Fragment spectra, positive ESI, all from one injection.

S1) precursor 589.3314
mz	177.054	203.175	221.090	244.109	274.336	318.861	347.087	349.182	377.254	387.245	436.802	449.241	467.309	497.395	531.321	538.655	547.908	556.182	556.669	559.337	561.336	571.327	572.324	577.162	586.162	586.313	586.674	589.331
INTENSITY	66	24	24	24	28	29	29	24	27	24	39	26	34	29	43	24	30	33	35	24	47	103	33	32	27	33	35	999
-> Ion formula C27H46N6NaO7+; adduct and structure open. Another ion of the same compound would help confirm this. Retention 3.8 min.

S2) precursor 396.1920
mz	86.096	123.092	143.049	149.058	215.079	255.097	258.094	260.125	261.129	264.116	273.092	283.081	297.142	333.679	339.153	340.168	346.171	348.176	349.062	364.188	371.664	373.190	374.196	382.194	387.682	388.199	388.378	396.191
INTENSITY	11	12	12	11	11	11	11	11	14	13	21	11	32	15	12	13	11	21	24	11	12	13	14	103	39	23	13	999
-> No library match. No confident formula. Fragments with one fitting formula: 123.092 C7H11N2+, 86.096 C5H12N+. Retention 4.5 min.

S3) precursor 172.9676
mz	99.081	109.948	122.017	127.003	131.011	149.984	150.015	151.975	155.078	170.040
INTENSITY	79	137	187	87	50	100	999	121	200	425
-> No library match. No confident formula. Retention 5.4 min.

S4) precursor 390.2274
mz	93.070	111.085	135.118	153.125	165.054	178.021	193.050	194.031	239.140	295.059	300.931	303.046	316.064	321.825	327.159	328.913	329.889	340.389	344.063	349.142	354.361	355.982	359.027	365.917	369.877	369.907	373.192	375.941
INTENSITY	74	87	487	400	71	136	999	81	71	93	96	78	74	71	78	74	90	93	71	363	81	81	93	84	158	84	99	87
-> Tentative composition C22H32NO5+. Retention 5.7 min.

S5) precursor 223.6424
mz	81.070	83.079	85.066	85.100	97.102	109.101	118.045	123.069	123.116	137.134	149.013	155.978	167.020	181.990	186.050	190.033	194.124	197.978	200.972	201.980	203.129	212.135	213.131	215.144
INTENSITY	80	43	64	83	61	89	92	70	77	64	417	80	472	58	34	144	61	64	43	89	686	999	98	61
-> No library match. No confident formula. Retention 9.3 min.

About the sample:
Organism: Citrus sinensis
Instrument: maXis 4G
Preparation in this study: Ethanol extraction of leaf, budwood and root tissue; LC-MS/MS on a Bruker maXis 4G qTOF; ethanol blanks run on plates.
Run details: material: Budwood; health: Survivor; strain: Ruby Red scion; genotype: rootstock 897 (Cleo x Flying Dragon Trifoliate); setting: orchard grove; extract: ethanol; disease rating: 2
Data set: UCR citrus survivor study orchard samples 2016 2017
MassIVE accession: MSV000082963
